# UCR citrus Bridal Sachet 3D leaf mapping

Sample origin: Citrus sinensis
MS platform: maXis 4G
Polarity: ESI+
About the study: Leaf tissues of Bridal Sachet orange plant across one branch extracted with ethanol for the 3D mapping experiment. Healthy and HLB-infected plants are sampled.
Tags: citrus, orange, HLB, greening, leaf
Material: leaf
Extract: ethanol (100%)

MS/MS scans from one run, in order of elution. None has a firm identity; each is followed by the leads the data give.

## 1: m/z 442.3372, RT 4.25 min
117.024 = 6%; 117.090 = 81% = C6H13O2+; 175.133 = 36% = C9H19O3+; 215.103 = 7%; 233.174 = 18% = C12H25O4+; 251.185 = 18% = C12H27O5+; 272.137 = 6%; 291.222 = 9%; 292.230 = 6%; 422.695 = 6%; 425.315 = 100%; 425.959 = 6%; 426.306 = 20% = C20H44NO8+ (CH4 lost); 427.321 = 9%
Annotation?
Best ion formula, uncertain: C21H48NO8+. Another ion of the same compound would help confirm this.

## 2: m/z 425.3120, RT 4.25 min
117.091 = 100% = C6H13O2+; 135.109 = 8%; 169.159 = 7% = C11H21O+; 175.134 = 41% = C9H19O3+; 176.135 = 7%; 193.151 = 7%; 251.181 = 7%; 267.098 = 8%; 271.049 = 9%; 283.071 = 7%; 291.211 = 8%; 380.041 = 7%; 423.231 = 31%; 425.314 = 13% = C21H45O8+ (precursor)
Which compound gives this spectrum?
[M+H]+ of C21H44O8, probably PPG (7), CC(O)COC(C)COC(C)COC(C)COC(C)COC(C)COC(C)CO. Class: Organooxygen compounds.
Possible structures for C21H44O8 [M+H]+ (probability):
PPG (7), CC(O)COC(C)COC(C)COC(C)COC(C)COC(C)COC(C)CO: 83%
something else: 17%

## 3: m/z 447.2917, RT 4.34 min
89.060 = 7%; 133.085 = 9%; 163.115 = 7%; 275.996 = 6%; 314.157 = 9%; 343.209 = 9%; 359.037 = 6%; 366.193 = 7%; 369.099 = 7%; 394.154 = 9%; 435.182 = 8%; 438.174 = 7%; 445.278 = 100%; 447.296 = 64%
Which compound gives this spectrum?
Best ion formula, uncertain: C21H44NaO8+. Another ion of the same compound would help confirm this.

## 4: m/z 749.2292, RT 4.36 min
85.030 = 8% = C4H5O2+; 97.040 = 9%; 127.033 = 11%; 213.055 = 7% = C13H9O3+; 303.040 = 7%; 317.070 = 19% = C9H17O12+; 327.067 = 8% = C14H15O9+; 331.044 = 9% = C16H11O8+; 345.058 = 76% = C17H13O8+; 346.068 = 75%; 347.074 = 13%; 443.133 = 100% = C23H23O9+; 444.140 = 24%; 445.148 = 9% = C23H25O9+
Best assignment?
Best ion formula, uncertain: C35H41O18+.

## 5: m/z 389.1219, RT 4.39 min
163.076 = 2% = C10H11O2+; 164.080 = 2%; 169.014 = 3% = C7H5O5+; 197.010 = 4%; 207.062 = 1%; 215.023 = 1%; 341.065 = 5% = C18H13O7+ (C2H8O lost); 343.053 = 1%; 344.057 = 1%; 355.082 = 2% = C19H15O7+ (CH6O lost); 359.076 = 31% = C18H15O8+ (C2H6 lost); 360.077 = 8%; 374.098 = 10%; 389.124 = 100% = C20H21O8+ (precursor)
Which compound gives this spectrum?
Likely formula C20H20O8 ([M+H]+, ion C20H21O8+). A better scan would help confirm this.

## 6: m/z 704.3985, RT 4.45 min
86.097 = 15% = C5H12N+; 120.080 = 29% = C8H10N+; 185.092 = 15% = C8H13N2O3+; 221.129 = 31% = C12H17N2O2+; 249.127 = 18%; 256.127 = 14%; 306.146 = 30%; 307.144 = 13% = C19H19N2O2+; 318.182 = 12%; 407.189 = 14%; 591.309 = 24% = C28H43N6O8+; 686.382 = 28% = C34H52N7O8+ (H2O lost); 687.389 = 15%; 704.399 = 100% = C34H54N7O9+ (precursor)
Identity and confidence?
Likely formula C34H53N7O9 ([M+H]+, ion C34H54N7O9+). Class: Carboxylic acids and derivatives. A better scan would help confirm this.

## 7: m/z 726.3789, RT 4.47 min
229.142 = 5%; 349.234 = 6%; 367.250 = 4%; 371.672 = 2%; 638.325 = 5%; 654.356 = 4%; 664.334 = 4%; 682.355 = 14%; 683.356 = 7%; 698.388 = 4% = C33H53N7NaO8+ (CO lost); 723.368 = 4%; 723.881 = 2%; 724.373 = 2%; 726.379 = 100% = C34H53N7NaO9+ (precursor)
Best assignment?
Best ion formula, uncertain: C34H53N7NaO9+.

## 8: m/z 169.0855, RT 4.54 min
79.056 = 23%; 81.044 = 9%; 81.076 = 31%; 109.065 = 100% = C7H9O+ (C2H4O2 lost); 133.029 = 14%; 141.091 = 97% = C8H13O2+ (CO lost); 151.077 = 9%; 151.103 = 9%; 169.083 = 15% = C9H13O3+ (precursor)
Best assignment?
Likely formula C9H12O3 ([M+H]+, ion C9H13O3+).
Possible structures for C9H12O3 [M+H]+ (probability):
(6-methyl-2-oxocyclohex-3-en-1-yl) acetate, CC(=O)OC1C(=O)C=CCC1C: 13%
(1,5-dimethyl-4-oxocyclopent-2-en-1-yl) acetate, CC(=O)OC1(C)C=CC(=O)C1C: 6%
3-acetyl-3-methylcyclohexane-1,2-dione, CC(=O)C1(C)CCCC(=O)C1=O: 5%
something else: 76%

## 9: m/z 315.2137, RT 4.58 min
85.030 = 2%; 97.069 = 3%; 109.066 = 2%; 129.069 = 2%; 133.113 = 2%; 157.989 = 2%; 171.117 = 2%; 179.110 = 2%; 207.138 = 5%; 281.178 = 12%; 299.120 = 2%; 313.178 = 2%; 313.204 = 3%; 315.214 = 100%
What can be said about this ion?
The ion is C15H32NaO5+. Another ion of the same compound would help confirm this.

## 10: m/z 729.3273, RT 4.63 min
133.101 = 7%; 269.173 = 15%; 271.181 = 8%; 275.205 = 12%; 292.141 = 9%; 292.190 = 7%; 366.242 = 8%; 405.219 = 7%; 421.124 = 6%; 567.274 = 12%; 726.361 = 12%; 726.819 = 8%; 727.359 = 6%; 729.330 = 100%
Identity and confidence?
Best ion formula, uncertain: C33H54NaO16+. Another ion of the same compound would help confirm this.

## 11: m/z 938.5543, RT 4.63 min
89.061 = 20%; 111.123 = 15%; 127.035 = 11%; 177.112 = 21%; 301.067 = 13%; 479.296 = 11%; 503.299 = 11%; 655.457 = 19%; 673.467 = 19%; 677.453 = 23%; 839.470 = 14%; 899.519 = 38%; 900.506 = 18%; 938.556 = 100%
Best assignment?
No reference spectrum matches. No confident formula.

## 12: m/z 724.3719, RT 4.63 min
131.071 = 12% = C6H11O3+; 196.058 = 14% = C9H10NO4+; 207.061 = 17%; 223.129 = 13%; 269.134 = 13% = C21H17+; 276.104 = 11%; 291.197 = 62%; 292.196 = 12%; 326.111 = 11%; 347.140 = 11% = C26H19O+; 351.247 = 11%; 365.233 = 100%; 366.229 = 18% = C20H32NO5+; 560.108 = 12%
Which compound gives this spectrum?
Best ion formula, uncertain: C33H58NO16+. Another ion of the same compound would help confirm this.

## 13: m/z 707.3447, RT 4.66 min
83.088 = 13%; 109.098 = 16%; 133.099 = 12%; 271.152 = 24% = C14H23O5+; 273.193 = 22%; 285.142 = 13%; 285.168 = 27% = C15H25O5+; 291.194 = 35% = C18H27O3+; 365.230 = 100% = C21H33O5+; 366.231 = 46%; 381.228 = 14% = C21H33O6+; 383.262 = 28% = C18H39O8+; 384.248 = 18%; 479.144 = 14%
Annotation?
Best ion formula, uncertain: C33H55O16+. A better scan would help confirm this.

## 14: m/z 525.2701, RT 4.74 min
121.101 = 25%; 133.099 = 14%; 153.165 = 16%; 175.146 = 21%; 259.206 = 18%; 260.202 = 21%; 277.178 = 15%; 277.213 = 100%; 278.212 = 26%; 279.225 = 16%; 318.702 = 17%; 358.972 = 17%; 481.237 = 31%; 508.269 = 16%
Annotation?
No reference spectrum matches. No confident formula. By mass alone: 121.101 C9H13+.

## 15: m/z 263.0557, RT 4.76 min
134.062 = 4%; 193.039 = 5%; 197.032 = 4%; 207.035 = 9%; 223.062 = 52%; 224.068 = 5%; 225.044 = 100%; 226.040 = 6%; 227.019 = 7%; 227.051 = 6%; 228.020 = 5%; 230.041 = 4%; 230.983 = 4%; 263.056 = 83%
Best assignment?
Reads as siloxane background ion.

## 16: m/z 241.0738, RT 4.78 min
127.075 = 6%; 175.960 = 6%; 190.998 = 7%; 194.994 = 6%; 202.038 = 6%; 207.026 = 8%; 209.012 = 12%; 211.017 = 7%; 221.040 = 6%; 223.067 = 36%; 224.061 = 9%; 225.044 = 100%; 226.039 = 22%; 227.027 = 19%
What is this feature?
Reads as siloxane background ion.

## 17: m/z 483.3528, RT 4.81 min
109.098 = 11%; 115.078 = 9%; 117.091 = 100% = C6H13O2+; 145.103 = 8%; 175.134 = 30% = C9H19O3+; 201.175 = 10%; 223.061 = 10%; 233.174 = 27% = C12H25O4+; 235.182 = 7%; 259.148 = 7%; 300.055 = 9%; 349.138 = 10%; 435.107 = 9%; 437.154 = 9%
Best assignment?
[M+H]+ of C24H50O9, probably PPG (8), CC(O)COC(C)COC(C)COC(C)COC(C)COC(C)COC(C)COC(C)CO. Class: Organooxygen compounds.
Possible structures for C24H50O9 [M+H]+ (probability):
PPG (8), CC(O)COC(C)COC(C)COC(C)COC(C)COC(C)COC(C)COC(C)CO: 83%
CC(O)COC(C)COC(C)COC(C)COCC(C)OCC(C)OCC(C)OCC(C)O: 4%
something else: 13%

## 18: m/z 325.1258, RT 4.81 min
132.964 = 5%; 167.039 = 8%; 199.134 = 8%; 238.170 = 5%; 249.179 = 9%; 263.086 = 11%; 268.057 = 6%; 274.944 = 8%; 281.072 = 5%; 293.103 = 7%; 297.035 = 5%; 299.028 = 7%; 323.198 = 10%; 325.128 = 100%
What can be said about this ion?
The ion is C14H22NaO7+. Another ion of the same compound would help confirm this.

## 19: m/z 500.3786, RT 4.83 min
99.082 = 8%; 117.091 = 73% = C6H13O2+; 175.133 = 39% = C9H19O3+; 233.175 = 28% = C12H25O4+; 234.179 = 6%; 279.161 = 6%; 309.227 = 6% = C15H33O6+; 349.263 = 10%; 425.302 = 10%; 426.317 = 8%; 449.152 = 7%; 483.349 = 100% = C24H51O9+ (NH3 lost); 484.354 = 46%; 500.377 = 61% = C24H54NO9+ (precursor)
Annotation?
[M+NH4]+ of C24H50O9; probably PPG (8), CC(O)COC(C)COC(C)COC(C)COC(C)COC(C)COC(C)COC(C)CO or a near isomer. Class: Organooxygen compounds.
Possible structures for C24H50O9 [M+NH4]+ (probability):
PPG (8), CC(O)COC(C)COC(C)COC(C)COC(C)COC(C)COC(C)COC(C)CO: 43%
CC(O)COC(C)COC(C)COC(C)COCC(C)OCC(C)OCC(C)OCC(C)O: 8%
OCCCOCCCOCCCOCCCOCCCOCCCOCCCOCCCO: 4%
something else: 45%

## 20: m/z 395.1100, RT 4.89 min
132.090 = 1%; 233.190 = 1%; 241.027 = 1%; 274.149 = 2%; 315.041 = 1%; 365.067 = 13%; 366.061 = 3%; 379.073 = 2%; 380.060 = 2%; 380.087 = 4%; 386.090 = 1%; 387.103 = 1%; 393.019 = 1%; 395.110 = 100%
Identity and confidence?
Likely formula C20H20O7 ([M+Na]+, ion C20H20NaO7+).

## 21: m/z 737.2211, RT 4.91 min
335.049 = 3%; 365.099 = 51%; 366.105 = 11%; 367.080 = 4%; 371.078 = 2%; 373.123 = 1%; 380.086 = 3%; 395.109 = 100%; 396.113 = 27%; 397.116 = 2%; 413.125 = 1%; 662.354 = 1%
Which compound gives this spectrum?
Best ion formula, uncertain: C32H42NaO18+. A better scan would help confirm this.

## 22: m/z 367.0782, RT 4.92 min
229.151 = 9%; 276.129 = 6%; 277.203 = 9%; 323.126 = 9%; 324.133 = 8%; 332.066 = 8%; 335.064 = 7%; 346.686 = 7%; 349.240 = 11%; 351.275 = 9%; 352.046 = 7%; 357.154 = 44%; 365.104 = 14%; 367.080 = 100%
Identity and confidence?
Best ion formula, uncertain: C18H16NaO7+. A better scan would help confirm this.

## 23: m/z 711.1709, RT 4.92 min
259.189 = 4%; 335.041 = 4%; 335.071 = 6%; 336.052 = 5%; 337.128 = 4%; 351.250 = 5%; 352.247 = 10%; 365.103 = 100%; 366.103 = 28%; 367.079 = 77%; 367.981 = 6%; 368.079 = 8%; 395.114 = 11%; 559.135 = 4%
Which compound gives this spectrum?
Best ion formula, uncertain: C36H32NaO14+.

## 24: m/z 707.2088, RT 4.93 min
171.000 = 5%; 174.091 = 4%; 215.106 = 6%; 333.101 = 5% = C10H21O12+; 335.049 = 5%; 337.112 = 4%; 337.172 = 4%; 351.267 = 6%; 365.100 = 100%; 366.107 = 27%; 367.081 = 18%; 377.144 = 4% = C16H25O10+; 395.108 = 6%; 476.263 = 4%
What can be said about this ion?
[2M+Na]+ of C19H18O6; probably 6-Demethoxytangeretin, COc1ccc(-c2cc(=O)c3c(OC)cc(OC)c(OC)c3o2)cc1 or a near isomer. Another ion of the same compound would help confirm this.

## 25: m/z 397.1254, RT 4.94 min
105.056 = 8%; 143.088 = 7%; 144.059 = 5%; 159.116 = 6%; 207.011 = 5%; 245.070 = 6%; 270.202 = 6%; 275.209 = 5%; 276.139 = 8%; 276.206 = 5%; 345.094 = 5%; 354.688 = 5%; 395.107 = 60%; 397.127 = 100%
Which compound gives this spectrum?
Best ion formula, uncertain: C20H22NaO7+. A better scan would help confirm this.

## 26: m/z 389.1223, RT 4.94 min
109.062 = 5%; 135.085 = 3%; 165.060 = 4%; 226.071 = 4%; 299.054 = 3% = C16H11O6+ (C4H10O2 lost); 316.061 = 6%; 329.025 = 5%; 329.115 = 3%; 343.055 = 4%; 359.075 = 42% = C18H15O8+ (C2H6 lost); 360.080 = 7%; 374.101 = 6%; 387.239 = 16%; 389.120 = 100% = C20H21O8+ (precursor)
What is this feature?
Likely formula C20H20O8 ([M+H]+, ion C20H21O8+). A better scan would help confirm this.

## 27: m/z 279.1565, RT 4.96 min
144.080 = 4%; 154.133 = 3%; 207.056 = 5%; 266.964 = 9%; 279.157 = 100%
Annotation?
Best ion formula, uncertain: C14H24NaO4+. Another ion of the same compound would help confirm this.

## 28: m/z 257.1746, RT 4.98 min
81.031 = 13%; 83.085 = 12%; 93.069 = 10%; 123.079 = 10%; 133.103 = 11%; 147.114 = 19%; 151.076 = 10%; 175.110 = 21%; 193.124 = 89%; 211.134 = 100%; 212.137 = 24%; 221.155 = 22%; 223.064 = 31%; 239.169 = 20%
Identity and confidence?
Best ion formula, uncertain: C14H25O4+. Much of the strong signal is not assigned to this ion.

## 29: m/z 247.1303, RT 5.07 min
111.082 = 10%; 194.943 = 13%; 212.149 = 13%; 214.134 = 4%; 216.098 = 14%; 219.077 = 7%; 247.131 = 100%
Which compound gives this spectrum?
The ion is C13H20NaO3+. Another ion of the same compound would help confirm this.
